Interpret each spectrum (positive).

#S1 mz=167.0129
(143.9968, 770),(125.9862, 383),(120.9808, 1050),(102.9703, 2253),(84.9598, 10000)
Likely inorganic or metal-containing ion. Confidence 0.80. Retention 51 s.

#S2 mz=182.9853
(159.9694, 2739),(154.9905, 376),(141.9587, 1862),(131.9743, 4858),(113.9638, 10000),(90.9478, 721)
Likely inorganic or metal-containing ion. Confidence 0.80. Retention 59 s.

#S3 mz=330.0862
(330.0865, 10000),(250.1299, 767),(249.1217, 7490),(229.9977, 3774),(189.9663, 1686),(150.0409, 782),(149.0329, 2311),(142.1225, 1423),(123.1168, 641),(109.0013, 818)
Mass differences fit SO3 to 250.1299. Retention 59 s.

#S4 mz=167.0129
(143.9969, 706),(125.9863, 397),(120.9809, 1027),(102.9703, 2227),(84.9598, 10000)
Likely inorganic or metal-containing ion. Confidence 0.80. Retention 97 s.

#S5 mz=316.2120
(316.2120, 10000) precursor,(216.1233, 8677) C10H18NO4+,(176.0918, 1884) C7H14NO4+,(159.0652, 1903) C7H11O4+,(150.0630, 762),(149.0591, 339),(115.0391, 364) C5H7O3+,(102.0913, 485) C5H12NO+,(99.0440, 426) C5H7O2+,(85.0650, 558) C5H9O+
Tentatively COC(=O)CCC(=O)OCCN1C(C)(C)CC(O)CC1(C)C (C16H29NO5, [M+H]+). Confidence 0.65. Retention 99 s.
Chance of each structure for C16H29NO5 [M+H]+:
  COC(=O)CCC(=O)OCCN1C(C)(C)CC(O)CC1(C)C: 0.65
  C=C(CC(=O)OC)OOCCN1C(C)(C)CC(O)CC1(C)C: 0.06
  COC(=O)CCC(=O)OCCN1C(C)(C)CCC(O)C1(C)C: 0.03
  none of these: 0.26

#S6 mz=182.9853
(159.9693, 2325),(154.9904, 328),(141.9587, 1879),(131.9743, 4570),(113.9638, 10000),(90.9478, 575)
Likely inorganic or metal-containing ion. Confidence 0.80. Retention 105 s.

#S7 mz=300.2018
(283.1753, 5825) C12H27O7+ loss of NH3,(239.1492, 457) C10H23O6+ loss of C2H7NO,(195.1222, 417) C8H19O5+,(177.1123, 1847),(133.0860, 6196) C6H13O3+,(89.0598, 10000) C4H9O2+
Tentatively Hexaethylene glycol, OCCOCCOCCOCCOCCOCCO (C12H26O7, [M+NH4]+). Likely class: Organooxygen compounds. Confidence 0.67. Retention 111 s.
Chance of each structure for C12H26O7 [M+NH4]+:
  Hexaethylene glycol, OCCOCCOCCOCCOCCOCCO: 0.67
  none of these: 0.33

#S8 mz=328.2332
(328.2315, 1177) precursor,(283.1752, 10000) C12H27O7+ loss of C2H7N,(244.9326, 724),(195.1225, 848) C8H19O5+,(177.1122, 1931) C8H17O4+,(170.8560, 570),(170.8412, 600),(133.0860, 6777) C6H13O3+,(90.8791, 634),(89.0598, 9336) C4H9O2+
C14H34NO7+; most likely C14H30O7 as [M+NH4]+. No structure assigned. Likely class: Organooxygen compounds. Confidence 0.90. Retention 111 s.
Chance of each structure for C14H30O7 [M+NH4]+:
  CCOCCOCCOCCOCCOCCOCCO: 0.49
  none of these: 0.51

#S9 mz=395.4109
(395.4111, 10000) precursor,(282.2906, 1105) C17H36N3+,(239.2481, 257) C15H31N2+ (piece *CCCCCCNC1CC(C)(C)NC(C)(C)C1),(140.1434, 6328) C9H18N+ (piece *C1CC(C)(C)NC(C)(C)C1),(84.0809, 264) C5H10N+ tetrahydropyridinium (piperidine type)
[M+H]+ of C24H50N4, probably HALS: 61260-55-7, CC1(C)CC(NCCCCCCNC2CC(C)(C)NC(C)(C)C2)CC(C)(C)N1. Confidence 0.74. Retention 121 s.
Chance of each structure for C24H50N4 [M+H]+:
  HALS: 61260-55-7, CC1(C)CC(NCCCCCCNC2CC(C)(C)NC(C)(C)C2)CC(C)(C)N1: 0.74
  CC1NC(C)(C)CC(NCCCCCCNC2CC(C)(C)NC(C)C2C)C1C: 0.05
  none of these: 0.21

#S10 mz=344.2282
(327.2015, 3440) C14H31O8+ loss of NH3,(239.1496, 332),(177.1122, 1819) C8H17O4+ (piece *CCOCCOCCOCCO),(133.0860, 7036) C6H13O3+ (piece *CCOCCOCCO),(89.0598, 10000) C4H9O2+ (piece *CCOCCO)
[M+NH4]+ of C14H30O8, probably heptaethylene glycol, OCCOCCOCCOCCOCCOCCOCCO. Likely class: Organooxygen compounds. Confidence 0.79. Retention 129 s.
Chance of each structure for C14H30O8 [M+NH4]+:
  heptaethylene glycol, OCCOCCOCCOCCOCCOCCOCCO: 0.79
  none of these: 0.21

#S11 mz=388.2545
(371.2280, 2932) C16H35O9+ loss of NH3,(327.2015, 358),(283.1751, 355),(177.1123, 2095) C8H17O4+ (piece *CCOCCOCCOCCO),(133.0860, 6670) C6H13O3+ (piece *CCOCCOCCO),(89.0598, 10000) C4H9O2+ (piece *CCOCCO),(87.0442, 330)
[M+NH4]+ of C16H34O9, probably Octaethylene glycol, OCCOCCOCCOCCOCCOCCOCCOCCO. Likely class: Organooxygen compounds. Confidence 0.78. Retention 138 s.
Chance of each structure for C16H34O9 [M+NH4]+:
  Octaethylene glycol, OCCOCCOCCOCCOCCOCCOCCOCCO: 0.78
  none of these: 0.22

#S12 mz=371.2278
(371.2292, 600) precursor,(177.1124, 1467) C8H17O4+ (piece *CCOCCOCCOCCO),(133.0860, 5483) C6H13O3+ (piece *CCOCCOCCO),(89.0599, 10000) C4H9O2+ (piece *CCOCCO),(87.0439, 414) C4H7O2+
[M+H]+ of C16H34O9, probably Octaethylene glycol, OCCOCCOCCOCCOCCOCCOCCOCCO. Likely class: Organooxygen compounds. Confidence 0.81. Retention 138 s.
Chance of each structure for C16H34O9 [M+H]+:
  Octaethylene glycol, OCCOCCOCCOCCOCCOCCOCCOCCO: 0.81
  none of these: 0.19

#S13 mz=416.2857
(416.2865, 1573) precursor,(371.2279, 6470) C16H35O9+ loss of C2H7N,(334.0147, 562),(327.2007, 629) C14H31O8+ loss of C4H11NO,(285.8824, 619),(283.1756, 1299) C12H27O7+,(243.9274, 602),(177.1124, 3967) C8H17O4+,(133.0860, 8350) C6H13O3+,(89.0599, 10000) C4H9O2+
C18H42NO9+; most likely C18H38O9 as [M+NH4]+. No structure assigned. Likely class: Organooxygen compounds. Confidence 0.82. Retention 139 s.
Chance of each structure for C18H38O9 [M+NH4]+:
  3,6,9,12,15,18,21,24-octaoxahexacosan-1-ol, CCOCCOCCOCCOCCOCCOCCOCCOCCO: 0.38
  none of these: 0.62

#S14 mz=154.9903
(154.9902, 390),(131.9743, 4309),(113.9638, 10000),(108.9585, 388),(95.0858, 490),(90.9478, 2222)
Probably not a sample metabolite as such: iron adduct ion, FeC4H7N2O+. Confidence 0.92. Retention 141 s.

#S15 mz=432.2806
(415.2540, 2263) C18H39O10+ loss of NH3,(221.1385, 339),(177.1122, 2100) C8H17O4+ (piece *CCOCCOCCOCCO),(133.0860, 6973) C6H13O3+ (piece *CCOCCOCCO),(89.0598, 10000) C4H9O2+ (piece *CCOCCO),(87.0442, 499) C4H7O2+
[M+NH4]+ of C18H38O10, probably Nonaethylene glycol, OCCOCCOCCOCCOCCOCCOCCOCCOCCO. Likely class: Organooxygen compounds. Confidence 0.75. Retention 144 s.
Chance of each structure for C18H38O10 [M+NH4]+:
  Nonaethylene glycol, OCCOCCOCCOCCOCCOCCOCCOCCOCCO: 0.75
  none of these: 0.25

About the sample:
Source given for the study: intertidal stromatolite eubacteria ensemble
Mass spectrometer: Q Exactive
Preparation in this study: Stromatolite extracts and Combiflash C18 fractions analysed by LC-MS/MS on a Q Exactive.
Setting: intertidal pool
Data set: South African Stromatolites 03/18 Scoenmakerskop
